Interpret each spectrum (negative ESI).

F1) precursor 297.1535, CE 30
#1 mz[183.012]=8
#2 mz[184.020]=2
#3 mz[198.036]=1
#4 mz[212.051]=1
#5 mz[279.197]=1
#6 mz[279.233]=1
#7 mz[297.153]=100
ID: Likely metal adduct ion. Estimated probability 0.58. Retention time: 77 s.

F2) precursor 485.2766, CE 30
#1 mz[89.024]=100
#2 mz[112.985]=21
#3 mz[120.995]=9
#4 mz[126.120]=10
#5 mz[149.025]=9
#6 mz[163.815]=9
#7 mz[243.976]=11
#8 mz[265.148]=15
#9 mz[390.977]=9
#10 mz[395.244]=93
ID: Ion formula probably C25H41O9-. Another ion of the same compound would help confirm this. Estimated probability 0.66. Retention time: 78 s.
Peaks:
  89.024 C3H5O3-
  149.025 C8H5O3-
  395.244 C22H35O6- (C3H6O3 lost)

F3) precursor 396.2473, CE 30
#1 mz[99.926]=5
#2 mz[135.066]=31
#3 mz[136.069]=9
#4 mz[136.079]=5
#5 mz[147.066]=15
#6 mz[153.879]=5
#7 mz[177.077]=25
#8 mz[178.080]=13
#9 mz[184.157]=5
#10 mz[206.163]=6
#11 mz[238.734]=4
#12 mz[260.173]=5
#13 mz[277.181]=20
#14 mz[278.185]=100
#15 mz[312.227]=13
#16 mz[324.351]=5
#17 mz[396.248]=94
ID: Ion formula probably C22H35O6-. The selected precursor is its M+1 isotope peak. Retention time: 79 s.

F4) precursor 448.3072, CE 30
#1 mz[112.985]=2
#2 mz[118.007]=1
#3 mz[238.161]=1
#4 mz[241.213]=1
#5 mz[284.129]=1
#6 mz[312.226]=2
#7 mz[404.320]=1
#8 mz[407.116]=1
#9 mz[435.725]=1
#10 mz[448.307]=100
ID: Ion formula probably C26H42NO5-. Retention time: 79 s.

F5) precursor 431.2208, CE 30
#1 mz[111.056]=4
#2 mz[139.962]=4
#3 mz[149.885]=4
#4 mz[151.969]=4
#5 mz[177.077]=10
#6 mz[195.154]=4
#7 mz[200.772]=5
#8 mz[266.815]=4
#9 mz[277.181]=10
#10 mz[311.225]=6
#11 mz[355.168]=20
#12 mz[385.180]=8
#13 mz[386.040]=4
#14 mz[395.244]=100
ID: Likely formula C22H36O6 ([M+Cl]-, ion C22H36ClO6-). Estimated probability 0.73. The spectrum may be mixed. Retention time: 79 s.
Peaks:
  177.077 C7H13O5-
  277.181 C17H25O3-
  355.168 C19H28ClO4- (C3H8O2 lost)
  385.180 C20H30ClO5- (C2H6O lost)
  395.244 C22H35O6- (HCl lost)
Chance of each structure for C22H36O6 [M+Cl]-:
  CC(C)(C)c1cc(CCC(=O)OCC(CO)(CO)CO)cc(C(C)(C)C)c1O, p=0.51
  CC(C)(C)c1cc(CCC(=O)C(O)C(CO)(CO)CO)cc(C(C)(C)C)c1O, p=0.04
  CCCCc1cc(CCC(=O)OCC(CO)(CO)CO)cc(CCCC)c1O, p=0.03
  something else, p=0.42

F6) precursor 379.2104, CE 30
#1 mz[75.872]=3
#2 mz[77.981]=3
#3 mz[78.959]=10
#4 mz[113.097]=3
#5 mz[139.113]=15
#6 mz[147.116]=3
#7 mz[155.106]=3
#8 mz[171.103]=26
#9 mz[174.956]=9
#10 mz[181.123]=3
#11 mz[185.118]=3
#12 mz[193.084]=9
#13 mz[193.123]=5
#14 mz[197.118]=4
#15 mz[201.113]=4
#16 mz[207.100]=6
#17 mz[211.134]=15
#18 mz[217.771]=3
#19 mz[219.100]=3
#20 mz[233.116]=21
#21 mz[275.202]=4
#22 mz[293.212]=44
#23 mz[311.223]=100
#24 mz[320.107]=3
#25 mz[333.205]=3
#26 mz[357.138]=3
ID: A weak lead: FA 18:2;O2, C18H32O4, [M-H+HCOONa]-. Another ion of the same compound would help confirm this. Estimated probability 0.54. Retention time: 79 s.
Peaks:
  139.113 C9H15O-
  171.103 C9H15O3-
  193.084 C9H14NaO3-
  193.123 C12H17O2-
  197.118 C11H17O3-
  201.113 C10H17O4-
  207.100 C10H16NaO3-
  211.134 C12H19O3-
  233.116 C12H18NaO3-
  275.202 C18H27O2-
  293.212 C18H29O3- (CH3NaO3 lost)
  311.223 C18H31O4- (CHNaO2 lost)

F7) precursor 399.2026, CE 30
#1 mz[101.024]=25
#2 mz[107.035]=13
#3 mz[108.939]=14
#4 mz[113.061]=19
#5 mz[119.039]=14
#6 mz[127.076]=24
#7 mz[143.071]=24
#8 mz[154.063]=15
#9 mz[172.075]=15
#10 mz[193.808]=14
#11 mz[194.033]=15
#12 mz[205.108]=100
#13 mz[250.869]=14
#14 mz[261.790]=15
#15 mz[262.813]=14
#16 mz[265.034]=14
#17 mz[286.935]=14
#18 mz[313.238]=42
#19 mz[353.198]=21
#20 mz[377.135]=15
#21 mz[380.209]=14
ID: Ion formula probably C20H31O8-. Estimated probability 0.79. Retention time: 79 s.
Peaks:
  101.024 C4H5O3-
  107.035 C3H7O4-
  113.061 C6H9O2-
  127.076 C7H11O2-
  143.071 C7H11O3-
  154.063 C8H10O3-•
  205.108 C9H17O5-
  353.198 C19H29O6- (CH2O2 lost)

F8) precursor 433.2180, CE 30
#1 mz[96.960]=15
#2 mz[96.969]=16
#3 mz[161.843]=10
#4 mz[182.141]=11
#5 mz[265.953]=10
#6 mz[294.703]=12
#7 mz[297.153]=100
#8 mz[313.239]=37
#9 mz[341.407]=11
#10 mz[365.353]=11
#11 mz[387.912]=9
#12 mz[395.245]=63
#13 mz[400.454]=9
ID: Ion formula probably C22H36ClO6-. The selected precursor is its M+2 isotope peak. Retention time: 79 s.

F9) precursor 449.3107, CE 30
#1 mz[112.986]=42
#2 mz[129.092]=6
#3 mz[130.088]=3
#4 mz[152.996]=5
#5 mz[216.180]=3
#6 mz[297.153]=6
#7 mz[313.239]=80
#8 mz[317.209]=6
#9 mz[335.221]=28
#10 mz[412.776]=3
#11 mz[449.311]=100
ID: Tentatively glycodeoxycholic acid, CC(CCC(=O)NCC(=O)O)C1CCC2C3CCC4CC(O)CCC4(C)C3CC(O)C12C or a related isomer (C26H43NO5, [M-H]-). The selected precursor is its M+1 isotope peak. Estimated probability 0.56. Retention time: 79 s.

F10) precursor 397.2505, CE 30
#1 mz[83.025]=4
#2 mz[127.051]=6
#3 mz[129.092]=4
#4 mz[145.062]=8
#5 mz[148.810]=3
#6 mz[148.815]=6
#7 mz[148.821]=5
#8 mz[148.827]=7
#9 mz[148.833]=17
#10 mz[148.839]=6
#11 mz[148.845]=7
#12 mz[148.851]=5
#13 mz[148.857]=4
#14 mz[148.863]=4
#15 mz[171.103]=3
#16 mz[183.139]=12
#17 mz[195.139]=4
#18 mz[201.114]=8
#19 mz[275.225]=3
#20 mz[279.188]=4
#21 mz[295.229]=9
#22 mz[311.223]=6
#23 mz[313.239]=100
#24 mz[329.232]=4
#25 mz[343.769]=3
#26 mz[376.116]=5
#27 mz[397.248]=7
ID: Ion formula probably C22H35O6-. The selected precursor is its M+2 isotope peak. Estimated probability 0.65. The spectrum may be mixed. Retention time: 80 s.

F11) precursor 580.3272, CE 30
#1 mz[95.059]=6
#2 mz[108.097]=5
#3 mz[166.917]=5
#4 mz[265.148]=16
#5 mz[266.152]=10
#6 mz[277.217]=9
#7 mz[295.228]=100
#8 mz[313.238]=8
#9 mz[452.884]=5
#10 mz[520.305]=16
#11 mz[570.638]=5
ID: A weak lead: LPC 18:2;O, C26H50NO8P, [M+HCOO]-. Estimated probability 0.65. Retention time: 81 s.
Peaks:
  265.148 C18H19NO-•
  266.152 C11H25NO4P-
  277.217 C18H29O2-
  295.228 C18H31O3-
  313.238 C18H33O4-
  520.305 C25H47NO8P- (C2H4O2 lost)

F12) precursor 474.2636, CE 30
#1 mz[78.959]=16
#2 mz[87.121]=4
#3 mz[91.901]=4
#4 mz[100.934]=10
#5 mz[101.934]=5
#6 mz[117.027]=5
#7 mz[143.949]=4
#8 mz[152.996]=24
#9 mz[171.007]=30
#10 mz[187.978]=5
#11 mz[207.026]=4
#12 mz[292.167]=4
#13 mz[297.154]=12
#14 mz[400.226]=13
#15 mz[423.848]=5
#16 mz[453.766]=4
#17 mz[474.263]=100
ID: Ion formula probably C23H41NO7P-. Likely class: Glycerophospholipids. Estimated probability 0.86. Retention time: 81 s.
Peaks:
  78.959 O3P-
  152.996 C3H6O5P-
  171.007 C3H8O6P-
  292.167 C13H27NO4P-
  400.226 C20H35NO5P- (C3H6O2 lost)
  474.263 C23H41NO7P- precursor

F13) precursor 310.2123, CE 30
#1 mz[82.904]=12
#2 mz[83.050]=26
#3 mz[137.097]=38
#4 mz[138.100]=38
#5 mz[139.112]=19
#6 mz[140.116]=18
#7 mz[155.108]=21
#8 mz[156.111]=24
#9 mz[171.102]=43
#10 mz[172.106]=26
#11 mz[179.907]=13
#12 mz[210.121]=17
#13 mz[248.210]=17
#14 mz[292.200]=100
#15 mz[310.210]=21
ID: Ion formula probably C18H29O4-. The selected precursor is its M+1 isotope peak. Retention time: 81 s.

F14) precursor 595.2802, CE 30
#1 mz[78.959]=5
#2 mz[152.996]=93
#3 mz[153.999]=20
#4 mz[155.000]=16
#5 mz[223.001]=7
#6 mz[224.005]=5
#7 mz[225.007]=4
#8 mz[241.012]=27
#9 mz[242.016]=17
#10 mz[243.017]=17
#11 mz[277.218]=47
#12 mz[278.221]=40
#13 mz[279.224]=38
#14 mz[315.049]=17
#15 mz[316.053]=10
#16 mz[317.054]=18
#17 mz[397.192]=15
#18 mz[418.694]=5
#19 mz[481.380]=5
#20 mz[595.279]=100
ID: Probably LPI 18:3, C27H47O12P, as [M-H]-. The selected precursor is its M+2 isotope peak. Estimated probability 0.75. Retention time: 82 s.

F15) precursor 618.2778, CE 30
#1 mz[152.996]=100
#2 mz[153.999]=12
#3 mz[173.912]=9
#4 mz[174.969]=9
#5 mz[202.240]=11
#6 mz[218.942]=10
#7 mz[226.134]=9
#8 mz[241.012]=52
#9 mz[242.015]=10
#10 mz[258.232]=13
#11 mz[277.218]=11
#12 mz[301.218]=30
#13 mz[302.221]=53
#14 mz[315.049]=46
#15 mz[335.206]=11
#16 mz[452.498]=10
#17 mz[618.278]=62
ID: The ion is C29H46O12P-. Likely class: Glycerophospholipids. The selected precursor is its M+1 isotope peak. Estimated probability 0.98. Retention time: 83 s.

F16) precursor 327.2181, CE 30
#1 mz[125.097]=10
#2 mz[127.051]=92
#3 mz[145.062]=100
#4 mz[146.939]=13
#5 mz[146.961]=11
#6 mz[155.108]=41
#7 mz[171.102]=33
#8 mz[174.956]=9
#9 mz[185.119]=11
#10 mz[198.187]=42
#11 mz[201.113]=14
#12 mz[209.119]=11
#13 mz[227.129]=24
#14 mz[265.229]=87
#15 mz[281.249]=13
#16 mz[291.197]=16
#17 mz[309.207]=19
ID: Likely formula C18H32O5 ([M-H]-, ion C18H31O5-). Much of the strong signal is not assigned to this ion. Retention time: 83 s.

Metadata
Sample origin: Helicoverpa armigera
MS platform: Thermo Fusion Tribrid Orbitrap
Treatment: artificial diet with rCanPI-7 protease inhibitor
Material: whole larvae
Method: negative mode
Time: mid response (12-24 h)
Medium: artificial diet
This injection: sample source: Mid
Data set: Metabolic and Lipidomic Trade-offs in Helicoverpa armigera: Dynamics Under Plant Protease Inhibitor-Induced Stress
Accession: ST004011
